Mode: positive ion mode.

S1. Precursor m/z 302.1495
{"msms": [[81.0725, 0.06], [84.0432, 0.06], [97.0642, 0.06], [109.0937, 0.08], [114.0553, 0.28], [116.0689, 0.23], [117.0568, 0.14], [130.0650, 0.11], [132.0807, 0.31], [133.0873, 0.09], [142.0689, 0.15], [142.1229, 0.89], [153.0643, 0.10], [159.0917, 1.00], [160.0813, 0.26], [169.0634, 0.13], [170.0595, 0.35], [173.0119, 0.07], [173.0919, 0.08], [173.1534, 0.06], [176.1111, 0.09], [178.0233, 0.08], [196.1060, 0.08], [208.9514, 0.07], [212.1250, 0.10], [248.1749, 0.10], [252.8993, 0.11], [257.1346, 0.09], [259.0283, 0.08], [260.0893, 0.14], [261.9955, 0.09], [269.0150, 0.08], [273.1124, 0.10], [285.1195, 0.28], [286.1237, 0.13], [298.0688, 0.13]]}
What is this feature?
[M+H]+ of C16H19N3O3; probably trp-pro, NC(Cc1c[nH]c2ccccc12)C(=O)N1CCCC1C(=O)O or a near isomer. Likely class: Carboxylic acids and derivatives. Eluted at 142 s.
Chance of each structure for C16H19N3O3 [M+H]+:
- trp-pro, NC(Cc1c[nH]c2ccccc12)C(=O)N1CCCC1C(=O)O 0.45
- other 0.55
Annotated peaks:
- 84.0432 C4H6NO+
- 97.0642 C6H9O+
- 114.0553 C5H8NO2+
- 130.0650 C9H8N+
- 132.0807 C9H10N+
- 142.1229 C8H16NO+
- 159.0917 C10H11N2+
- 170.0595 C11H8NO+
- 173.0919 C7H13N2O3+

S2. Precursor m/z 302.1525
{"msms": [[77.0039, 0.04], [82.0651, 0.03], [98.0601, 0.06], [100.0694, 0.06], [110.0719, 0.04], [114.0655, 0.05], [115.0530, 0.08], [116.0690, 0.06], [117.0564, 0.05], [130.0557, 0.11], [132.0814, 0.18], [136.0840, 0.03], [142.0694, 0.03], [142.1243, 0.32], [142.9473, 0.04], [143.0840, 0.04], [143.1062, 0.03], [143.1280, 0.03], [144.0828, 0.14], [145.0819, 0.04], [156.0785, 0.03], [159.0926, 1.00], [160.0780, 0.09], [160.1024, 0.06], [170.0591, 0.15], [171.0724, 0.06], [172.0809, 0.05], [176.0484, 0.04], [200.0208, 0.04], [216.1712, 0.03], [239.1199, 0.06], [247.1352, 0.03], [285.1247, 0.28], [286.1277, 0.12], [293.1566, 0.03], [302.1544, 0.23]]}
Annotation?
[M+H]+ of C16H19N3O3; probably trp-pro, NC(Cc1c[nH]c2ccccc12)C(=O)N1CCCC1C(=O)O or a near isomer. Likely class: Carboxylic acids and derivatives. Eluted at 143 s.
Chance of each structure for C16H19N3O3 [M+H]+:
- trp-pro, NC(Cc1c[nH]c2ccccc12)C(=O)N1CCCC1C(=O)O 0.45
- other 0.55
Annotated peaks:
- 98.0601 C5H8NO+
- 110.0719 C5H8N3+
- 114.0655 C4H8N3O+
- 115.0530 C9H7+
- 132.0814 C9H10N+
- 159.0926 C10H11N2+
- 170.0591 C11H8NO+
- 239.1199 C15H15N2O+ (CH5NO2 lost)
- 285.1247 C16H17N2O3+ (NH3 lost)

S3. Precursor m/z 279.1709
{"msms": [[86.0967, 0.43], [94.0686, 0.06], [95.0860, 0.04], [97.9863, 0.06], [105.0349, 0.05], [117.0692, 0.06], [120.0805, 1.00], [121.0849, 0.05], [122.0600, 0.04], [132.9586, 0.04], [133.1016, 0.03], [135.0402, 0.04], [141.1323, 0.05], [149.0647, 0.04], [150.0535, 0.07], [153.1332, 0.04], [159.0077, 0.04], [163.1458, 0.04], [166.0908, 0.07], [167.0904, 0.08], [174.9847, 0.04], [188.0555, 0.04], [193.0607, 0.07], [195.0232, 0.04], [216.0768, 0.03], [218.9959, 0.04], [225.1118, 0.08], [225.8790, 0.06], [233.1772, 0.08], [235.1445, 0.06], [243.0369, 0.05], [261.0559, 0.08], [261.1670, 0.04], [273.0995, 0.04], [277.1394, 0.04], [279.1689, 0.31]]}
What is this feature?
[M+H]+ of C15H22N2O3; a weak lead is H-Leu-Phe-OH, CC(C)CC(N)C(=O)NC(Cc1ccccc1)C(=O)O or something close to it. Likely class: Carboxylic acids and derivatives. Eluted at 155 s.
Chance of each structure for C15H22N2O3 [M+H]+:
- H-Leu-Phe-OH, CC(C)CC(N)C(=O)NC(Cc1ccccc1)C(=O)O 0.23
- other 0.77
Annotated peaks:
- 86.0967 C5H12N+
- 97.9863 C3NO3+
- 117.0692 C9H9+
- 120.0805 C8H10N+
- 193.0607 C9H9N2O3+ (C6H14 lost)
- 235.1445 C13H19N2O2+ (C2H4O lost)
- 279.1689 C15H23N2O3+ (precursor)

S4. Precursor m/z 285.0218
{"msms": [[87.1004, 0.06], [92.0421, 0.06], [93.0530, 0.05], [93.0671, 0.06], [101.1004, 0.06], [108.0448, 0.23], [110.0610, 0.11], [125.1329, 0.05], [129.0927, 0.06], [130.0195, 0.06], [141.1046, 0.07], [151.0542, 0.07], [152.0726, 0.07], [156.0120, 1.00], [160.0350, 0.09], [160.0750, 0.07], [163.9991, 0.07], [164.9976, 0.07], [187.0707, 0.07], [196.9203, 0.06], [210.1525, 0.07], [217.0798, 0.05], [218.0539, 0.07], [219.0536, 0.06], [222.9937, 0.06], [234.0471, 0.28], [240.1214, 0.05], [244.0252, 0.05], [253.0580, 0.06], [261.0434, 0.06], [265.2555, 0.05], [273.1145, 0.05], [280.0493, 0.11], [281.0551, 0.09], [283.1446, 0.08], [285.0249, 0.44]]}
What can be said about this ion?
Tentatively Sulfachloropyridazine, Nc1ccc(S(=O)(=O)Nc2ccc(Cl)nn2)cc1 (C10H9ClN4O2S, [M+H]+). Likely class: Benzene and substituted derivatives. Eluted at 156 s.
Chance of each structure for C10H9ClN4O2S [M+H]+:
- Sulfachloropyridazine, Nc1ccc(S(=O)(=O)Nc2ccc(Cl)nn2)cc1 0.56
- Sulfaclozine, Nc1ccc(S(=O)(=O)Nc2cncc(Cl)n2)cc1 0.37
- other 0.07
Annotated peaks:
- 108.0448 C6H6NO+
- 110.0610 C6H8NO+
- 156.0120 C6H6NO2S+

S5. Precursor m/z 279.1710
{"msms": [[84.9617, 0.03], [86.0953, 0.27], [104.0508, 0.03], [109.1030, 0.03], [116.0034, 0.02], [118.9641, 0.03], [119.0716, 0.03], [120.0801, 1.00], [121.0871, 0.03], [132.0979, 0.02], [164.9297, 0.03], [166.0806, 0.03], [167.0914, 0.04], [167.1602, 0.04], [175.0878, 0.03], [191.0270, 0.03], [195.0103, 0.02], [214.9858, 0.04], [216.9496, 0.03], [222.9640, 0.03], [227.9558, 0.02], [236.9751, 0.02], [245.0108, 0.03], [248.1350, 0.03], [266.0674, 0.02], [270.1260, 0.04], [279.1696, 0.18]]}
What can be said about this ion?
[M+H]+ of C15H22N2O3; a weak lead is H-Leu-Phe-OH, CC(C)CC(N)C(=O)NC(Cc1ccccc1)C(=O)O or something close to it. Likely class: Carboxylic acids and derivatives. A better scan would help confirm this. Eluted at 154 s.
Chance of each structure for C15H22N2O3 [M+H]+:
- H-Leu-Phe-OH, CC(C)CC(N)C(=O)NC(Cc1ccccc1)C(=O)O 0.20
- other 0.80
Annotated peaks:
- 86.0953 C5H12N+
- 120.0801 C8H10N+
- 279.1696 C15H23N2O3+ (precursor)

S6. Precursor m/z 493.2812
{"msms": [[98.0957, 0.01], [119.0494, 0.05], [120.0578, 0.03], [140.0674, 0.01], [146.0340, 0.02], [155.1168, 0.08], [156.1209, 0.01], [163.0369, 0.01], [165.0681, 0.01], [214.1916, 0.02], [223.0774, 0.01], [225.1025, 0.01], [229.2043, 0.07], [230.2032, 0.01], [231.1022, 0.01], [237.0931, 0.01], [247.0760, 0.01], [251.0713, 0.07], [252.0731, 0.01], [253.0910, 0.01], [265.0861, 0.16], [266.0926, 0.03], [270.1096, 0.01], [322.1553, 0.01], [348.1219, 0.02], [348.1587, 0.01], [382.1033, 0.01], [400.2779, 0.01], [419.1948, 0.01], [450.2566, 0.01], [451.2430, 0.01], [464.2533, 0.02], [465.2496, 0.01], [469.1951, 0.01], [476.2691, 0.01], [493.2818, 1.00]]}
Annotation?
[M+H]+ of C28H36N4O4; a weak lead is O=C1CC2NCCCNCCCCN(CCCN1)C(=O)C1c3c(cccc32)OC1c1ccc(O)cc1 or something close to it. Eluted at 152 s.
Chance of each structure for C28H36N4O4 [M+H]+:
- O=C1C2c3cc(ccc3OC2c2ccc(O)cc2)C2CC(O)=NCCCN1CCCCNCCCN2 0.27
- O=C1CC2NCCCNCCCCN(CCCN1)C(=O)C=Cc1ccc(O)c(c1)Oc1ccc2cc1 0.15
- O=C1CC2NCCCNCCCCN(CCCN1)C(=O)C1c3c(cccc32)OC1c1ccc(O)cc1 0.14
- other 0.44
Annotated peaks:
- 98.0957 C6H12N+
- 119.0494 C8H7O+
- 146.0340 C7H4N3O+
- 155.1168 C8H15N2O+
- 214.1916 C11H24N3O+
- 225.1025 C14H13N2O+
- 231.1022 C14H15O3+
- 237.0931 C16H13O2+
- 247.0760 C17H11O2+
- 251.0713 C16H11O3+
- 265.0861 C17H13O3+
- 266.0926 C15H12N3O2+
- 322.1553 C19H20N3O2+
- 348.1219 C21H18NO4+
- 348.1587 C22H22NO3+
- 400.2779 C27H34N3+ (CH3NO4 lost)
- 419.1948 C25H27N2O4+ (C3H10N2 lost)
- 464.2533 C27H34N3O4+ (CH3N lost)
- 465.2496 C26H33N4O4+ (C2H4 lost)
- 493.2818 C28H37N4O4+ (precursor)

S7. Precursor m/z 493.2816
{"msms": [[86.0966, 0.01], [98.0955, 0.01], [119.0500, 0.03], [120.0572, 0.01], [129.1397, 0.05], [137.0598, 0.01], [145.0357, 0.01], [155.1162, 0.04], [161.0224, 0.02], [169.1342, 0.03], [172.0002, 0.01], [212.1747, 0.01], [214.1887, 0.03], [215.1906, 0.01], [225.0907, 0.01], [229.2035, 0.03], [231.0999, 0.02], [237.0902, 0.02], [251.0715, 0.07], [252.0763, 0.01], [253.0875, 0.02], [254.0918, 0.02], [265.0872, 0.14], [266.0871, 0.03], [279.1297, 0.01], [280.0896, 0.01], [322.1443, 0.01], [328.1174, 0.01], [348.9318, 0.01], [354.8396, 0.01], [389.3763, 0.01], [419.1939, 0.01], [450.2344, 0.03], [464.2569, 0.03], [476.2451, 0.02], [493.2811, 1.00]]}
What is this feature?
[M+H]+ of C28H36N4O4; a weak lead is O=C1CC2NCCCNCCCCN(CCCN1)C(=O)C1c3c(cccc32)OC1c1ccc(O)cc1 or something close to it. Eluted at 151 s.
Chance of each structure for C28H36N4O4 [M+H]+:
- O=C1C2c3cc(ccc3OC2c2ccc(O)cc2)C2CC(O)=NCCCN1CCCCNCCCN2 0.27
- O=C1CC2NCCCNCCCCN(CCCN1)C(=O)C=Cc1ccc(O)c(c1)Oc1ccc2cc1 0.15
- O=C1CC2NCCCNCCCCN(CCCN1)C(=O)C1c3c(cccc32)OC1c1ccc(O)cc1 0.14
- other 0.44
Annotated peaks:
- 86.0966 C5H12N+
- 98.0955 C6H12N+
- 119.0500 C8H7O+
- 129.1397 C7H17N2+
- 137.0598 C8H9O2+
- 169.1342 C9H17N2O+
- 212.1747 C11H22N3O+
- 225.0907 C15H13O2+
- 229.2035 C11H25N4O+
- 237.0902 C16H13O2+
- 251.0715 C16H11O3+
- 253.0875 C16H13O3+
- 254.0918 C14H12N3O2+
- 265.0872 C17H13O3+
- 322.1443 C20H20NO3+
- 419.1939 C25H27N2O4+ (C3H10N2 lost)
- 464.2569 C27H34N3O4+ (CH3N lost)
- 493.2811 C28H37N4O4+ (precursor)

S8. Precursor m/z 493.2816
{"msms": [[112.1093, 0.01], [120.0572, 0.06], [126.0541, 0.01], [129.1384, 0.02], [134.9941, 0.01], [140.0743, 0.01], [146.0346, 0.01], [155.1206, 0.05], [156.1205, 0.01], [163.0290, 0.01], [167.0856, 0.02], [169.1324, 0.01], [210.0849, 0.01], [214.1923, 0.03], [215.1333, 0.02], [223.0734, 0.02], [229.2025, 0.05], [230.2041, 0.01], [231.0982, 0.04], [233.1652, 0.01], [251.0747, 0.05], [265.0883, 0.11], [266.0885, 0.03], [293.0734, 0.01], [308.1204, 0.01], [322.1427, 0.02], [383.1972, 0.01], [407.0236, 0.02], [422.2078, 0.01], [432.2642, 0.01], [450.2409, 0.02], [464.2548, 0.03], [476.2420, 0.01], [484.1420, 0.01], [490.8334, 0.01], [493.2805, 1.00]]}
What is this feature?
[M+H]+ of C28H36N4O4; a weak lead is O=C1C2c3cc(ccc3OC2c2ccc(O)cc2)C2CC(O)=NCCCN1CCCCNCCCN2 or something close to it. A better scan would help confirm this. Eluted at 150 s.
Chance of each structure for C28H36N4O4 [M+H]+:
- O=C1C2c3cc(ccc3OC2c2ccc(O)cc2)C2CC(O)=NCCCN1CCCCNCCCN2 0.34
- O=C1CC2NCCCNCCCCN(CCCN1)C(=O)C1c3c(cccc32)OC1c1ccc(O)cc1 0.10
- O=C1CC2NCCCNCCCCN(CCCN1)C(=O)C=Cc1ccc(O)c(c1)Oc1ccc2cc1 0.05
- other 0.51
Annotated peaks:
- 126.0541 C6H8NO2+
- 129.1384 C7H17N2+
- 146.0346 C7H4N3O+
- 167.0856 C13H11+
- 169.1324 C9H17N2O+
- 214.1923 C11H24N3O+
- 229.2025 C11H25N4O+
- 233.1652 C14H21N2O+
- 322.1427 C20H20NO3+
- 383.1972 C22H27N2O4+
- 422.2078 C24H28N3O4+ (C4H9N lost)
- 432.2642 C27H34N3O2+ (CH3NO2 lost)
- 450.2409 C26H32N3O4+ (C2H5N lost)
- 464.2548 C27H34N3O4+ (CH3N lost)
- 493.2805 C28H37N4O4+ (precursor)

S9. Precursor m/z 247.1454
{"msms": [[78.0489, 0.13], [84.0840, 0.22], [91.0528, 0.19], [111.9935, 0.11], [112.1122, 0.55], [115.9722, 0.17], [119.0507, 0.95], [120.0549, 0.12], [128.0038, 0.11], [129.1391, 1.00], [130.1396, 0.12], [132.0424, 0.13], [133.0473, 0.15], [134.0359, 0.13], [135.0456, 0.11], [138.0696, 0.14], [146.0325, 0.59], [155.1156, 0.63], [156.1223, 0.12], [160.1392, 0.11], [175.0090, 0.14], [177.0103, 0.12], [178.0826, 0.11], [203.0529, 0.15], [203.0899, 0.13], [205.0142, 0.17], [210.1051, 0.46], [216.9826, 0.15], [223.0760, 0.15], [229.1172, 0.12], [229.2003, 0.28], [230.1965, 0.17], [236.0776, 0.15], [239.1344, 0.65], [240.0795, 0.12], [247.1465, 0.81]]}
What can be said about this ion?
Small ions: 112.1122 C7H14N+. Eluted at 151 s.

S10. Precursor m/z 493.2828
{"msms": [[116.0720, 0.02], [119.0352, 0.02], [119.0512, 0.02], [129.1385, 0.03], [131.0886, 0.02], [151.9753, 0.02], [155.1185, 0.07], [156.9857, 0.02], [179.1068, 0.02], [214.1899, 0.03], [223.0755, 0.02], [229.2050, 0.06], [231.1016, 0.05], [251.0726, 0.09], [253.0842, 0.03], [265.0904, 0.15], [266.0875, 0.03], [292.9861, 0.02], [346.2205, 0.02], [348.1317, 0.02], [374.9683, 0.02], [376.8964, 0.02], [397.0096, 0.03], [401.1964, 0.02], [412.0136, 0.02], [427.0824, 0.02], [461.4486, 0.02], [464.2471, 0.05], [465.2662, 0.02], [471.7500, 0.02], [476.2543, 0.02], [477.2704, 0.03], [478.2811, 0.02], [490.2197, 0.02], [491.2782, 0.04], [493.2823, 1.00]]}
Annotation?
[M+H]+ of C28H36N4O4; a weak lead is O=C1C2c3cc(ccc3OC2c2ccc(O)cc2)C2CC(O)=NCCCN1CCCCNCCCN2 or something close to it. A better scan would help confirm this. Eluted at 150 s.
Chance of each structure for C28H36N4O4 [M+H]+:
- O=C1C2c3cc(ccc3OC2c2ccc(O)cc2)C2CC(O)=NCCCN1CCCCNCCCN2 0.34
- O=C1CC2NCCCNCCCCN(CCCN1)C(=O)C1c3c(cccc32)OC1c1ccc(O)cc1 0.10
- O=C1CC2NCCCNCCCCN(CCCN1)C(=O)C=Cc1ccc(O)c(c1)Oc1ccc2cc1 0.05
- other 0.51
Annotated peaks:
- 116.0720 C5H10NO2+
- 129.1385 C7H17N2+
- 155.1185 C8H15N2O+
- 179.1068 C11H15O2+
- 214.1899 C11H24N3O+
- 223.0755 C15H11O2+
- 231.1016 C14H15O3+
- 348.1317 C20H18N3O3+
- 476.2543 C28H34N3O4+ (NH3 lost)

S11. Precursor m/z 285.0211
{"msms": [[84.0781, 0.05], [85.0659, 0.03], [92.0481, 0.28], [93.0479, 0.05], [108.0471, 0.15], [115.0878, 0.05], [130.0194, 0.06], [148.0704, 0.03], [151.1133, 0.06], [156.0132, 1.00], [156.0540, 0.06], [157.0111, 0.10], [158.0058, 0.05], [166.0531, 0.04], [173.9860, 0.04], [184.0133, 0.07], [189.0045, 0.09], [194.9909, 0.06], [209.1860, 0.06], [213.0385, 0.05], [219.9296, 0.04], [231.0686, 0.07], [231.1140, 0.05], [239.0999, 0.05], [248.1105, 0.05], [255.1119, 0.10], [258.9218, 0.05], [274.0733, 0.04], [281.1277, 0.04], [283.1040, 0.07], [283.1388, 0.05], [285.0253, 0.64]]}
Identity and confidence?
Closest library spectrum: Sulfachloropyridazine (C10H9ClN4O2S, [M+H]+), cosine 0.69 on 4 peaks; too weak to name it. Eluted at 154 s.

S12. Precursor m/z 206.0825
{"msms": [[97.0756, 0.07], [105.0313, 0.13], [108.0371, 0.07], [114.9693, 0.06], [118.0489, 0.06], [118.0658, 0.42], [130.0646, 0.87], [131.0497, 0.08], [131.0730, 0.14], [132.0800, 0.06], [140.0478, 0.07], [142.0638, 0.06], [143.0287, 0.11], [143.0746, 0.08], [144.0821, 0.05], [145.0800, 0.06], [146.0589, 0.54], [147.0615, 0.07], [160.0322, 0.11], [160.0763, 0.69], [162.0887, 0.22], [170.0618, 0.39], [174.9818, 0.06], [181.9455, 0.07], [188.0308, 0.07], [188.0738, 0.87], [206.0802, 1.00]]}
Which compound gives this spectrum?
[M+H]+ of C11H11NO3, probably Indolelactic acid, O=C(O)C(O)Cc1c[nH]c2ccccc12. Likely class: Indoles and derivatives. Eluted at 155 s.
Chance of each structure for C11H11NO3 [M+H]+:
- Indolelactic acid, O=C(O)C(O)Cc1c[nH]c2ccccc12 0.87
- other 0.13
Annotated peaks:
- 118.0489 C4H8NO3+ (C7H4 lost)
- 118.0658 C8H8N+ (piece *c1c[nH]c2ccccc12)
- 130.0646 C9H8N+ indolylmethyl (quinolinium)
- 131.0497 C9H7O+ (C2H5NO2 lost)
- 132.0800 C9H10N+ (piece *Cc1c[nH]c2ccccc12)
- 144.0821 C10H10N+ (CH2O3 lost)
- 146.0589 C9H8NO+ (C2H4O2 lost)
- 160.0763 C10H10NO+ (CH2O2 lost)
- 206.0802 C11H12NO3+ (precursor)

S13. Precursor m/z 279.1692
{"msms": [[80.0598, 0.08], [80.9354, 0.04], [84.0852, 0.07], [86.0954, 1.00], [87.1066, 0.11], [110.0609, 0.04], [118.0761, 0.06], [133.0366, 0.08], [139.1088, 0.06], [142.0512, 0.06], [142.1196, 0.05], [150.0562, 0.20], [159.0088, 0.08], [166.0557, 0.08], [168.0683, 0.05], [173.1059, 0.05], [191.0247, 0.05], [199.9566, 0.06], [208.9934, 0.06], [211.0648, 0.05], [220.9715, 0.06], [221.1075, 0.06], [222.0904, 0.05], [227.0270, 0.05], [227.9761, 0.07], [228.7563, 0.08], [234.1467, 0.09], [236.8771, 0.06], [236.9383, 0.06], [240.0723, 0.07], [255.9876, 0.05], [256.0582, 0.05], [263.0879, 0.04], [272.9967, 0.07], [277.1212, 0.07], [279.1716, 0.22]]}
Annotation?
Likely formula C15H22N2O3 ([M+H]+, ion C15H23N2O3+). Likely class: Carboxylic acids and derivatives. A better scan would help confirm this. Eluted at 147 s.
Annotated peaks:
- 86.0954 C5H12N+
- 110.0609 C6H8NO+
- 142.0512 C6H8NO3+
- 150.0562 C8H8NO2+
- 279.1716 C15H23N2O3+ (precursor)

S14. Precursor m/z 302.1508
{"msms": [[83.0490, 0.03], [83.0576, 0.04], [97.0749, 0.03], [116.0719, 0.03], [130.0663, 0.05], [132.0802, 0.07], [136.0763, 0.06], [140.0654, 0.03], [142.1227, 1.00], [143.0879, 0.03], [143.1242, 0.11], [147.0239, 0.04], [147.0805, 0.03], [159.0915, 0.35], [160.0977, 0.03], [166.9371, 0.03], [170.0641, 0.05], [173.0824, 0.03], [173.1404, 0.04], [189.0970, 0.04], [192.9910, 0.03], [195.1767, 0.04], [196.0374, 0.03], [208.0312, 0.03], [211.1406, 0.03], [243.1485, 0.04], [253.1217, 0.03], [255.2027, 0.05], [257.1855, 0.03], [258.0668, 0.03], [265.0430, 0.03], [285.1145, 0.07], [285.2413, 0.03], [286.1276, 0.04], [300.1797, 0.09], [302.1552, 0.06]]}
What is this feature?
[M+H]+ of C16H19N3O3; a weak lead is trp-pro, NC(Cc1c[nH]c2ccccc12)C(=O)N1CCCC1C(=O)O or something close to it. A better scan would help confirm this. Eluted at 141 s.
Chance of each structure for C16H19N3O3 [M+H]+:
- trp-pro, NC(Cc1c[nH]c2ccccc12)C(=O)N1CCCC1C(=O)O 0.46
- NC(Cc1cc2ccccc2[nH]1)C(=O)N1CCCC1C(=O)O 0.05
- other 0.49
Annotated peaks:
- 130.0663 C9H8N+
- 132.0802 C9H10N+
- 136.0763 C8H10NO+
- 142.1227 C8H16NO+
- 159.0915 C10H11N2+

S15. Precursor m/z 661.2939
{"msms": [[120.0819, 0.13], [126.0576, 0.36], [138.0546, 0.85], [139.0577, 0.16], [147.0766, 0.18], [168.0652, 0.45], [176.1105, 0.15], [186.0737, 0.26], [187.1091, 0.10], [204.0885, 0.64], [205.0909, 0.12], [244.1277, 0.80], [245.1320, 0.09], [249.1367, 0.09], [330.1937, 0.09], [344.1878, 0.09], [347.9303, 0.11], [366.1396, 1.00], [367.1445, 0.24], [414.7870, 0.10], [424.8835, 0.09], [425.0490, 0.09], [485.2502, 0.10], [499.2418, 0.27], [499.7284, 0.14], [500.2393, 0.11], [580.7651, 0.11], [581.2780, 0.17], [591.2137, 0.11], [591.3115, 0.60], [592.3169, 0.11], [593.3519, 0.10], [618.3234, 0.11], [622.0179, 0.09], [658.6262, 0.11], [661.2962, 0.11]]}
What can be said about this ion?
Neutral losses: C6H10O5 to 499.2418. Small ions: 120.0819 C8H10N+. Eluted at 149 s.

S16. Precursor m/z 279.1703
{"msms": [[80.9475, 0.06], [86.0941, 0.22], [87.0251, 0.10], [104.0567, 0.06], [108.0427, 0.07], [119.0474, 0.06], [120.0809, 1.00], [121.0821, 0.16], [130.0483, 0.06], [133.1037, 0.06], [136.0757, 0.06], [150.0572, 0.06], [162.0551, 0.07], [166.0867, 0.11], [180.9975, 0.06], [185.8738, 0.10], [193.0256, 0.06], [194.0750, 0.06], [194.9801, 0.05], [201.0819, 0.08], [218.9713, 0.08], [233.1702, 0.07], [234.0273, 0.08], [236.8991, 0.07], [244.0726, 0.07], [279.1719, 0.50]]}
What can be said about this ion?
Likely formula C15H22N2O3 ([M+H]+, ion C15H23N2O3+). Likely class: Carboxylic acids and derivatives. Eluted at 152 s.
Chance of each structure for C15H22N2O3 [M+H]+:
- H-Leu-Phe-OH, CC(C)CC(N)C(=O)NC(Cc1ccccc1)C(=O)O 0.07
- H-Phe-Leu-OH, CC(C)CC(NC(=O)C(N)Cc1ccccc1)C(=O)O 0.04
- other 0.89
Annotated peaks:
- 120.0809 C8H10N+
- 136.0757 C8H10NO+
- 162.0551 C9H8NO2+
- 166.0867 C9H12NO2+
- 279.1719 C15H23N2O3+ (precursor)

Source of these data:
Organism or sample type: Homo sapiens
Mass spectrometer: impact
Time: day 2
Material: feces
Method: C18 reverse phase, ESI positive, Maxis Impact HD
Extract: ethanol-water (9:1)
Clinical group: healthy
Dataset: Malawi Legume Study
